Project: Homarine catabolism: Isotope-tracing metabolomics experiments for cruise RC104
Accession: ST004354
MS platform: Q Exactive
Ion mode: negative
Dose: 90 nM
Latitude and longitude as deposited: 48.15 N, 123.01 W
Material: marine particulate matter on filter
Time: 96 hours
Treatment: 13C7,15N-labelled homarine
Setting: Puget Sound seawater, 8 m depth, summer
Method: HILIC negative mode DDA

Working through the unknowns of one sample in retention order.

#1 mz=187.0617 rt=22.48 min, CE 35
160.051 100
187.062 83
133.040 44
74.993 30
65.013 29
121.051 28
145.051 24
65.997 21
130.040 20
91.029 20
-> Mass differences fit C2H2O to 145.051. Low-mass fragments fit 91.029 C5H3N2-.

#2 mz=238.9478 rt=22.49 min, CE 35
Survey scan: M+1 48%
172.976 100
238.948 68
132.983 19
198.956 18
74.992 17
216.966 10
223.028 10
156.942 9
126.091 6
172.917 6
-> Reads as inorganic or metal-containing ion.

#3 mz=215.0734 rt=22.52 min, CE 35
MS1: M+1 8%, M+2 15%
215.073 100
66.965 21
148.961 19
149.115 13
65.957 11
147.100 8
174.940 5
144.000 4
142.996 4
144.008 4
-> Unknown.

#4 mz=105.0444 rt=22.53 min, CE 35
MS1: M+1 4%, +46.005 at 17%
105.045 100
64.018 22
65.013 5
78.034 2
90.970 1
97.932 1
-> Low-mass fragments fit 78.034 C5H4N-, 64.018 C4H2N-.

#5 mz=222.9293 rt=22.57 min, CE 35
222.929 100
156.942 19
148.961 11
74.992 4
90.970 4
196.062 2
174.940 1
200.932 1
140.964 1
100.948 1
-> Reads as inorganic or metal-containing ion.

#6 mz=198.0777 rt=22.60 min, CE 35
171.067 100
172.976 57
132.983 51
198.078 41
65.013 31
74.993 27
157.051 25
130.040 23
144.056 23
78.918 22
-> Not annotated.

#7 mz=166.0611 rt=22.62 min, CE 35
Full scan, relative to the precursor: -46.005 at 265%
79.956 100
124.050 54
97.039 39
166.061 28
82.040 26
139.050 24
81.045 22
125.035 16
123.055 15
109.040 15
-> Mass differences fit C2H2O to 124.050, HNCO to 123.055. Low-mass fragments fit 123.055 C6H7N2O-, 109.040 C5H5N2O-, 97.039 C4H5N2O-, 82.040 C3H4N3-, 81.045 C4H5N2-.

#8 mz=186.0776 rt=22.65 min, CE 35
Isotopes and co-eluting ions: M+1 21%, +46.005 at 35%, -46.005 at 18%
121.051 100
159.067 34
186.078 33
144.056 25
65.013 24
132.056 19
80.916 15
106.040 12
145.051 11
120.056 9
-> The ion is C9H8N5-. A better scan would help confirm this.
Peak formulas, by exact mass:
- 186.078 precursor
- 159.067 C8H7N4- (HCN lost)
- 145.051 C7H5N4- (C2H3N lost)
- 144.056 C8H6N3- (CH2N2 lost)
- 132.056 C7H6N3- (C2H2N2 lost)
- 121.051 C5H5N4- (C4H3N lost)
- 120.056 C6H6N3- (C3H2N2 lost)
- 106.040 C5H4N3- (C4H4N2 lost)
- 65.013 C3HN2-

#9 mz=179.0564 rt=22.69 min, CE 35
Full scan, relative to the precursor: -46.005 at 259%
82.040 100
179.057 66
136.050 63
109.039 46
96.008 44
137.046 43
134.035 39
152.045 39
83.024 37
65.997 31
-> Formula candidates: C7H7N4O2- 0.23. Mass differences fit HNCO to 136.050, CH3NO to 134.035. Low-mass fragments fit 109.039 C5H5N2O-, 96.008 C4H2NO2-, 83.024 C3H3N2O-, 82.040 C3H4N3-.

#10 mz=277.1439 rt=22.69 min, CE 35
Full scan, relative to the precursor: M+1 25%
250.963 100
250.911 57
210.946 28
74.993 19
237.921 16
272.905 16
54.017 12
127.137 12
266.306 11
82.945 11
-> Best ion formula, uncertain: C16H21O4-. Some main peaks are unassigned, so the spectrum may be mixed.

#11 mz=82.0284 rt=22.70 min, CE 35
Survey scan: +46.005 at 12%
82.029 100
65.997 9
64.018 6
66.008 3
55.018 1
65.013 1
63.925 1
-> Mass differences fit H2O to 64.018, HCN to 55.018. Low-mass fragments fit 64.018 C4H2N-, 55.018 C3H3O-.

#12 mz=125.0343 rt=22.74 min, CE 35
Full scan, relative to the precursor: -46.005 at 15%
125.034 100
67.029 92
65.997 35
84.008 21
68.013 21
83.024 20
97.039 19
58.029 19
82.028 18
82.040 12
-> Mass differences fit CO to 97.039, C2H2O to 83.024, HNCO to 82.028. Low-mass fragments fit 97.039 C4H5N2O-, 84.008 C3H2NO2-, 83.024 C3H3N2O-, 82.028 C4H4NO-, 68.013 C3H2NO-, 67.029 C3H3N2-, 58.029 C2H4NO-.

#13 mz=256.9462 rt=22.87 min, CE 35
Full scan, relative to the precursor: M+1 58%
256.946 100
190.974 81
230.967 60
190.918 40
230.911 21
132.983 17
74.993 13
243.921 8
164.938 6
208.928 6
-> Reads as inorganic or metal-containing ion.

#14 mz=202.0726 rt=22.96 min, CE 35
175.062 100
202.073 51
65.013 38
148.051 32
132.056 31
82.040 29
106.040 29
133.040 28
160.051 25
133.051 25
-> Low-mass fragments fit 82.040 C3H4N3-.

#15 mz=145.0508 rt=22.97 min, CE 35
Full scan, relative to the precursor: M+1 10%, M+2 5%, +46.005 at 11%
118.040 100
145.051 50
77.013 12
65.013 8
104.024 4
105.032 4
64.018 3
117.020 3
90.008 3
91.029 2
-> C7H5N4-; most likely C7H6N4 as [M-H]-. No structure assigned.
Peak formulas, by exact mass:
- 145.051 precursor
- 118.040 C6H4N3- (HCN lost)
- 77.013 C4HN2- (C3H4N2 lost)
- 65.013 C3HN2- (C4H4N2 lost)

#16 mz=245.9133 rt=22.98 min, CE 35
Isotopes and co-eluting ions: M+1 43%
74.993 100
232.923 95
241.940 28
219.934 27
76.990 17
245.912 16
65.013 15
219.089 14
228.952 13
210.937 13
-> Reads as inorganic or metal-containing ion.

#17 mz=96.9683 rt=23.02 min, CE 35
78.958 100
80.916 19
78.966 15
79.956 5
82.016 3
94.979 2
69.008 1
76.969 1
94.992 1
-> Reads as inorganic or metal-containing ion.

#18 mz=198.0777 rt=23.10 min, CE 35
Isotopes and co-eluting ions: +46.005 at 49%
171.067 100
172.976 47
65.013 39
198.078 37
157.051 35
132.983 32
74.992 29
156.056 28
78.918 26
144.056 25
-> No annotation.

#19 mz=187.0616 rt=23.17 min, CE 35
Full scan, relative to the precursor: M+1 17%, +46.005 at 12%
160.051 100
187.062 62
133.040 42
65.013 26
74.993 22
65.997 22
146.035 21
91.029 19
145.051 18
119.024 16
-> Formula candidates: C9H7N4O- 0.36. Low-mass fragments fit 91.029 C5H3N2-.

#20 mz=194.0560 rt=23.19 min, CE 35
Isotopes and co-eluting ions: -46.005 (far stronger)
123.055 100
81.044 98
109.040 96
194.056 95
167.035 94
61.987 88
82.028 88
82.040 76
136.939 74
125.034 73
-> Best ion formula, uncertain: C8H8N3O3-. A better scan would help confirm this.
Peak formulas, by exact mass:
- 194.056 precursor
- 125.034 C5H5N2O2- (C3H3NO lost)
- 123.055 C6H7N2O- (C2HNO2 lost)
- 109.040 C5H5N2O- (C3H3NO2 lost)
- 82.040 C3H4N3-
- 82.028 C4H4NO-
- 81.044 C4H5N2-

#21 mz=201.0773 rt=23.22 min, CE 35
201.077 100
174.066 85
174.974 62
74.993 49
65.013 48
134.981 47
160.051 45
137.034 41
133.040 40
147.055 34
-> Unassigned.

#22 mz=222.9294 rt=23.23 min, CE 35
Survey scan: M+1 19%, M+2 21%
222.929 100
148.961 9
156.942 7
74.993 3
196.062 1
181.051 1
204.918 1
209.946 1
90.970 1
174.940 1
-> Reads as inorganic or metal-containing ion.

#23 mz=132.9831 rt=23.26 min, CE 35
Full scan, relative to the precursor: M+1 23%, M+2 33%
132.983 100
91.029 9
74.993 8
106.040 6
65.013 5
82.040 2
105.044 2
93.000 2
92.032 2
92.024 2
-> No confident match or formula.

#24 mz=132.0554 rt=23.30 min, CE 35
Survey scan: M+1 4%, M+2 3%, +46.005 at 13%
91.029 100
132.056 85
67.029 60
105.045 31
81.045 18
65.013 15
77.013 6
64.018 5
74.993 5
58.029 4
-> Mass differences fit HCN to 105.045. Low-mass fragments fit 105.045 C6H5N2-, 91.029 C5H3N2-, 64.018 C4H2N-.

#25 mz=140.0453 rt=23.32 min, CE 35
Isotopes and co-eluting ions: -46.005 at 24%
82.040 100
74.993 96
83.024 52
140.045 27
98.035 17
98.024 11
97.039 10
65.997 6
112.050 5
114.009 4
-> Mass differences fit C2H2O to 98.035, HNCO to 97.039. Low-mass fragments fit 98.024 C4H4NO2-, 97.039 C4H5N2O-, 83.024 C3H3N2O-, 82.040 C3H4N3-.

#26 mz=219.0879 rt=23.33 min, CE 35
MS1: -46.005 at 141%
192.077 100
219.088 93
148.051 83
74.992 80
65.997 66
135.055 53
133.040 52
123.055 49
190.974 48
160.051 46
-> Low-mass fragments fit 123.055 C6H7N2O-.

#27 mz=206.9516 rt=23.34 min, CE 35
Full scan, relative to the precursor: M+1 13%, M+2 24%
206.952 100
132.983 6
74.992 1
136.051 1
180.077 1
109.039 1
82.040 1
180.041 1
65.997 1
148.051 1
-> No annotation.

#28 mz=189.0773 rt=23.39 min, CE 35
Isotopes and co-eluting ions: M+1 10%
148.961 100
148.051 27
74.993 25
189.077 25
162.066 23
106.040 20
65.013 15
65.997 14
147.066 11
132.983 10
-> Mass differences fit C2H2O to 147.066.

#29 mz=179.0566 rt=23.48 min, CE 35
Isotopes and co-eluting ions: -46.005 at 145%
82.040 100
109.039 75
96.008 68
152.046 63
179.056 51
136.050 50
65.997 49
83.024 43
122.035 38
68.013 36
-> Formula candidates: C7H7N4O2- 0.59. Assuming C7H7N4O2-: main product ions: 152.046 C6H6N3O2-, 136.050 C6H6N3O-, 122.035 C5H4N3O-, 109.039 C5H5N2O-, 96.008 C4H2NO2-, 83.024 C3H3N2O-, 82.040 C3H4N3-, 68.013 C3H2NO-, 65.997 C3NO-. Mass differences fit HNCO to 136.050.

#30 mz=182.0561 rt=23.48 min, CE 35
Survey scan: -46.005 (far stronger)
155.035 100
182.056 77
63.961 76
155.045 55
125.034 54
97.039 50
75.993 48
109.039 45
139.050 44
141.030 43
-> Mass differences fit HNCO to 139.050. Low-mass fragments fit 125.034 C5H5N2O2-, 109.039 C5H5N2O-, 97.039 C4H5N2O-.
